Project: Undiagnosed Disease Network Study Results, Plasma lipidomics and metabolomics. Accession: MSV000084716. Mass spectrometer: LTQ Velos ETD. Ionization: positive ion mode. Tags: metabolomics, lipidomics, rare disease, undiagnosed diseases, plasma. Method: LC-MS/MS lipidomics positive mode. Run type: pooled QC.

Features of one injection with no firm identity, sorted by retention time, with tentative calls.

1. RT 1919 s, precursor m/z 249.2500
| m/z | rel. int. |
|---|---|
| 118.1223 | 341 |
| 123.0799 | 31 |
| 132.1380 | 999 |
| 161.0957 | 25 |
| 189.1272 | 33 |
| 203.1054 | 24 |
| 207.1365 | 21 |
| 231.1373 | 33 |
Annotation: Formula: undetermined. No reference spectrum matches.

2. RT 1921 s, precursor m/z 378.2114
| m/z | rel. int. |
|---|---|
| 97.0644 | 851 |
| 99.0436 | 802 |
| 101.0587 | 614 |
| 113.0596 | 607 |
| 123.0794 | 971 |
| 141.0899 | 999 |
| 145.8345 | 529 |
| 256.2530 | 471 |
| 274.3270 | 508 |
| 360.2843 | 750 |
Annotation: C17H32NO8+; most likely C17H28O8 as [M+NH4]+. No structure assigned. This scan alone may not settle the call.

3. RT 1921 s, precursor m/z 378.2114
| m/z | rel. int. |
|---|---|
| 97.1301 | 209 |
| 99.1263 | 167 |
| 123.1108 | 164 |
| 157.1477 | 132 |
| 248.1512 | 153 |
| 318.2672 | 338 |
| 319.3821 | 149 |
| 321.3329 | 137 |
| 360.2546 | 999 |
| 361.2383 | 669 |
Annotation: Ion formula probably C17H32NO8+. This scan alone may not settle the call.

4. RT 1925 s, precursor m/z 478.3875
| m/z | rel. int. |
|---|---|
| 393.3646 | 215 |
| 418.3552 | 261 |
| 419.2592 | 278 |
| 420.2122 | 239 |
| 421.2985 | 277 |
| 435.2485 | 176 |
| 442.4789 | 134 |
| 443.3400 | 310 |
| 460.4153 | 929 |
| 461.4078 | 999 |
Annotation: Ion formula probably C29H52NO4+. This scan alone may not settle the call.

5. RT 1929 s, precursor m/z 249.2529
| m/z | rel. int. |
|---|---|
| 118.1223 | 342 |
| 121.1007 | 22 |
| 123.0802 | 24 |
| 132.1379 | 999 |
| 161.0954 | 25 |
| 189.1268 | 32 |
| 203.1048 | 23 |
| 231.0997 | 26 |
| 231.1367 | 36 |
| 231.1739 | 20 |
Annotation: Low-mass fragments fit 132.1379 C7H18NO+, 118.1223 C6H16NO+. Formula: undetermined. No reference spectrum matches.

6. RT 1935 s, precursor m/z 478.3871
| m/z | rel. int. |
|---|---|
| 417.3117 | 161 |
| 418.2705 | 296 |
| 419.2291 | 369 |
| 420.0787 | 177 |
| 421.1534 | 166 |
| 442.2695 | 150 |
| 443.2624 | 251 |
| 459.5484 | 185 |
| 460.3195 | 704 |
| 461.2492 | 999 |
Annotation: Ion formula probably C29H52NO4+. This scan alone may not settle the call.

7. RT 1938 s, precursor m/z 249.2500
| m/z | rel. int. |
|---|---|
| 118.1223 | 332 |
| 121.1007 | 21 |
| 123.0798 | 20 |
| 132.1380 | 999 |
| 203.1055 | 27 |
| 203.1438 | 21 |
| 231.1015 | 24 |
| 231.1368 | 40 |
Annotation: Formula: undetermined. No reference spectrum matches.

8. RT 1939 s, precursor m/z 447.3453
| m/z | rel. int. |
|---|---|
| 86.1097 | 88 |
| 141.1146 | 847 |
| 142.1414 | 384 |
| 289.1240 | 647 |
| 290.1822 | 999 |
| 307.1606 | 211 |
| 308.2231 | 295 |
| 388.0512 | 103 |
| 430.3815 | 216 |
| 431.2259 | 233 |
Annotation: Ion formula probably C28H47O4+. This scan alone may not settle the call. Some main peaks are unassigned, so the spectrum may be mixed.

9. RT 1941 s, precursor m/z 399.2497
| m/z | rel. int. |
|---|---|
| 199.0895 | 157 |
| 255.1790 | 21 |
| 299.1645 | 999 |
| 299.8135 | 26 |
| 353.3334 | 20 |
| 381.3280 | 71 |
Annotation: Composition C18H40O7P+; not identified further. This scan alone may not settle the call.

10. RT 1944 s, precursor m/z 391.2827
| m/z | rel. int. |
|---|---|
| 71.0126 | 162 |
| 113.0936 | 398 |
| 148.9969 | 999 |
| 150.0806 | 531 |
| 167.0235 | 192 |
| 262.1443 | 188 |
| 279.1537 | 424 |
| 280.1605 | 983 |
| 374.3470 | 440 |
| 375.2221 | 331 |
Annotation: Ion formula probably C24H39O4+. Some main peaks are unassigned, so the spectrum may be mixed.

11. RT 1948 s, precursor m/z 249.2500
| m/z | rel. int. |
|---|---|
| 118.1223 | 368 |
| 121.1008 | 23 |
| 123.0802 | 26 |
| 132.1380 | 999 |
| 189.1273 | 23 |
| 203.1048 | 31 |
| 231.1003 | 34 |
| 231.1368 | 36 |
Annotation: Formula: undetermined. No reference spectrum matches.

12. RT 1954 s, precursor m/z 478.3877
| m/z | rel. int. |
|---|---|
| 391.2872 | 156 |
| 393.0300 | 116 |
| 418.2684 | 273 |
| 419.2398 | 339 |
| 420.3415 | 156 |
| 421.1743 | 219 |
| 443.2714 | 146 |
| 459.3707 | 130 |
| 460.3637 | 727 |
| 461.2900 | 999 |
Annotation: Composition C29H52NO4+; not identified further. This scan alone may not settle the call.

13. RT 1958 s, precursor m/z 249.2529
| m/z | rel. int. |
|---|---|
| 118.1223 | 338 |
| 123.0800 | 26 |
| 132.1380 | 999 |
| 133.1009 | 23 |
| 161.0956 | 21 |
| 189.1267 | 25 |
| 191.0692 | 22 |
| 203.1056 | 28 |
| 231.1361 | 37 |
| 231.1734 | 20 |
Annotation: Low-mass fragments fit 132.1380 C7H18NO+, 118.1223 C6H16NO+. Formula: undetermined. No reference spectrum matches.

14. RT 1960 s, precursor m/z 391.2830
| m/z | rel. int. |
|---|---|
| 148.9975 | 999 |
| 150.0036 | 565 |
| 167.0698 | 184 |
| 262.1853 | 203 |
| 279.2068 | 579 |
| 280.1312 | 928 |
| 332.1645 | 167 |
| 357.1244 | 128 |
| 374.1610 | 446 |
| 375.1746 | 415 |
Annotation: Ion formula probably C24H39O4+. Some main peaks are unassigned, so the spectrum may be mixed.

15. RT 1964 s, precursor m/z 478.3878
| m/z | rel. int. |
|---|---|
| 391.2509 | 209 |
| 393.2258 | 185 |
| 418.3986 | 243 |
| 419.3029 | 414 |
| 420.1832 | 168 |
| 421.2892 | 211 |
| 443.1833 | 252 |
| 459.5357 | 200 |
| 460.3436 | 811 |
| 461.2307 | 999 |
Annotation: Ion formula probably C29H52NO4+.

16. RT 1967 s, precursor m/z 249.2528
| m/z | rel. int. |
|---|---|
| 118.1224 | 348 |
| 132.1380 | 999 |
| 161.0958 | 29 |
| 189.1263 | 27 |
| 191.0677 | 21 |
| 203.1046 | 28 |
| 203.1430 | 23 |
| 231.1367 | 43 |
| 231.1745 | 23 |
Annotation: Low-mass fragments fit 132.1380 C7H18NO+, 118.1224 C6H16NO+. Formula: undetermined. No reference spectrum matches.

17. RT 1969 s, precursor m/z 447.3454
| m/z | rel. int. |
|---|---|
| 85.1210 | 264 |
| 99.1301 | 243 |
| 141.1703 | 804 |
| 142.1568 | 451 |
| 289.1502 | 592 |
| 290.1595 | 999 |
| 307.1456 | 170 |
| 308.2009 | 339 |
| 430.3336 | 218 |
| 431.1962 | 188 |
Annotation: Ion formula probably C28H47O4+. This scan alone may not settle the call. Some main peaks are unassigned, so the spectrum may be mixed.

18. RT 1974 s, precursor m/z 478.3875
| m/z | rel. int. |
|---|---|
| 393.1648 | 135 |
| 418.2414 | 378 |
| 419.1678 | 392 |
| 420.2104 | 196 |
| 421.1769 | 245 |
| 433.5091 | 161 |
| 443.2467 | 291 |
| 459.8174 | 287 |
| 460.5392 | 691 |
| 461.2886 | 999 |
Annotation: Ion formula probably C29H52NO4+.

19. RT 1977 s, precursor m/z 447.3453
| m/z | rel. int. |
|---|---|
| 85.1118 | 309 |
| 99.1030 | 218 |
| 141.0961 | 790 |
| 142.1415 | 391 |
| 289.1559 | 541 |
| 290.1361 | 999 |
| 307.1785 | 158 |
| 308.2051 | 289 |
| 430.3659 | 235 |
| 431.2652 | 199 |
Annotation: Ion formula probably C28H47O4+. This scan alone may not settle the call. Some main peaks are unassigned, so the spectrum may be mixed.

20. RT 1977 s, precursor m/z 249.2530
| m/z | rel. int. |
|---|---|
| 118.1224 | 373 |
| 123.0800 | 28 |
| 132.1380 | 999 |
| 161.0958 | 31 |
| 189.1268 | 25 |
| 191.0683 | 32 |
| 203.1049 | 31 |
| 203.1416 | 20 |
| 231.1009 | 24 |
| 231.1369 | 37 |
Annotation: Low-mass fragments fit 132.1380 C7H18NO+, 118.1224 C6H16NO+. Formula: undetermined. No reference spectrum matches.

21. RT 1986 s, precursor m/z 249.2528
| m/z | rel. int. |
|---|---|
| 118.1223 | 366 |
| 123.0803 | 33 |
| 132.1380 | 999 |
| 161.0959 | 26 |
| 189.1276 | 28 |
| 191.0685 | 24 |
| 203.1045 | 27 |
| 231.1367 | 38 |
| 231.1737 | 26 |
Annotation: Low-mass fragments fit 132.1380 C7H18NO+, 118.1223 C6H16NO+. Formula: undetermined. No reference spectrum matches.

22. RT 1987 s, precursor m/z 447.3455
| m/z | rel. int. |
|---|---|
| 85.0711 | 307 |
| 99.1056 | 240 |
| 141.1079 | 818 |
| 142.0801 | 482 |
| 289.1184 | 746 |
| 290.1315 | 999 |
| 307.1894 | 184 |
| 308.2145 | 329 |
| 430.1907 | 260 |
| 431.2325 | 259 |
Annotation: Ion formula probably C28H47O4+. Some main peaks are unassigned, so the spectrum may be mixed.

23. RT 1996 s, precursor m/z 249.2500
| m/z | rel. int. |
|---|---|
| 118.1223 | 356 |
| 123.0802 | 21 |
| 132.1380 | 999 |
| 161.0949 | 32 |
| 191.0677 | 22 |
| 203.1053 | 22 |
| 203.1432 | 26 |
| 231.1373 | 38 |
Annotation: Formula: undetermined. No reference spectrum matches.

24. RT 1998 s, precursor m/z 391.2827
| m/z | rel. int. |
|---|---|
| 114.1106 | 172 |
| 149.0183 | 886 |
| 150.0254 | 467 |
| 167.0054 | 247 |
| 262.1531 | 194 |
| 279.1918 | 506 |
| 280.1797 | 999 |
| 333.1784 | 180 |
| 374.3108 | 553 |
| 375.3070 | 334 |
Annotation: Ion formula probably C24H39O4+. Some main peaks are unassigned, so the spectrum may be mixed.

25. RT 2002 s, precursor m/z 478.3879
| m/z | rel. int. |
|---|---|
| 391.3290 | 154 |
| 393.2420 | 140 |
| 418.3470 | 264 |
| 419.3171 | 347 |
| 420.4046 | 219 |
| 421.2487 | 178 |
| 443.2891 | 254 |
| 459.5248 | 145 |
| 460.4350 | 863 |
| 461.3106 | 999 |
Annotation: Ion formula probably C29H52NO4+. This scan alone may not settle the call.

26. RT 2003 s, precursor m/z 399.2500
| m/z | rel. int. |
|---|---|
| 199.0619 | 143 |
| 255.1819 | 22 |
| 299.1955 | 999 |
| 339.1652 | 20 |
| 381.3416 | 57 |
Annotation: Composition C18H40O7P+; not identified further. This scan alone may not settle the call.

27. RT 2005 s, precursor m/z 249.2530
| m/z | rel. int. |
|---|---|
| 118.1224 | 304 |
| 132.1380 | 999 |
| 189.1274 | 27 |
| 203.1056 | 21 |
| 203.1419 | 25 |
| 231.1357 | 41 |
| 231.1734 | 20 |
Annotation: Low-mass fragments fit 132.1380 C7H18NO+, 118.1224 C6H16NO+. Formula: undetermined. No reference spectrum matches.

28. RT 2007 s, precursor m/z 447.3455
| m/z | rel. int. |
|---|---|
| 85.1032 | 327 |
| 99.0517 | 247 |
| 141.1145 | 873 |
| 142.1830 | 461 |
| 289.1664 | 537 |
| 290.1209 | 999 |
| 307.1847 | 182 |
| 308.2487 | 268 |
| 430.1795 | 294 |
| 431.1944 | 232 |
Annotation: Ion formula probably C28H47O4+. Some main peaks are unassigned, so the spectrum may be mixed.

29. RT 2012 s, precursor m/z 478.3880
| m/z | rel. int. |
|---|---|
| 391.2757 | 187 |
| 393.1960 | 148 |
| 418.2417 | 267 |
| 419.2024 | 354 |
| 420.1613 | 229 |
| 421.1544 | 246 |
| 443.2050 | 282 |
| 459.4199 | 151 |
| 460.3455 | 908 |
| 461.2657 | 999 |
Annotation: Ion formula probably C29H52NO4+. This scan alone may not settle the call.

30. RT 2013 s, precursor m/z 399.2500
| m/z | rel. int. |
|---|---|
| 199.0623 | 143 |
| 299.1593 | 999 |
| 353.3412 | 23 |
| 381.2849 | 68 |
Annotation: Composition C18H40O7P+; not identified further. This scan alone may not settle the call.

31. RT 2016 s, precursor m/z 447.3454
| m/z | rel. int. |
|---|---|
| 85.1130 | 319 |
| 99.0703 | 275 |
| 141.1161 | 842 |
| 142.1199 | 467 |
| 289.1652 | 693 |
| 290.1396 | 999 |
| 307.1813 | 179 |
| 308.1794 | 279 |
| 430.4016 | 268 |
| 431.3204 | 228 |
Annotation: Ion formula probably C28H47O4+. This scan alone may not settle the call. Some main peaks are unassigned, so the spectrum may be mixed.

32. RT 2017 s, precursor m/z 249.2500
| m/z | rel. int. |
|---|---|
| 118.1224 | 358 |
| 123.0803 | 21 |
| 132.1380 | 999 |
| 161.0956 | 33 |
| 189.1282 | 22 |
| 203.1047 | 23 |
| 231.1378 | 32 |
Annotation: Formula: undetermined. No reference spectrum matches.

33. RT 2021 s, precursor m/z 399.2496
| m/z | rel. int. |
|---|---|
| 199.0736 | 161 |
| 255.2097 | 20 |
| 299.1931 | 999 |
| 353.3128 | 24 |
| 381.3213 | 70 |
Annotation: Composition C18H40O7P+; not identified further. This scan alone may not settle the call. Some main peaks are unassigned, so the spectrum may be mixed.

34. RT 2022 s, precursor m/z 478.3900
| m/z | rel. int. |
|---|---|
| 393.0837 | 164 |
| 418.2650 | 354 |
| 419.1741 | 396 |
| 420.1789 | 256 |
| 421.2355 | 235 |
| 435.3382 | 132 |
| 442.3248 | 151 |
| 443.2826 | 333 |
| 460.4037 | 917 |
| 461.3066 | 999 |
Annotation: Ion formula probably C29H52NO4+. This scan alone may not settle the call.
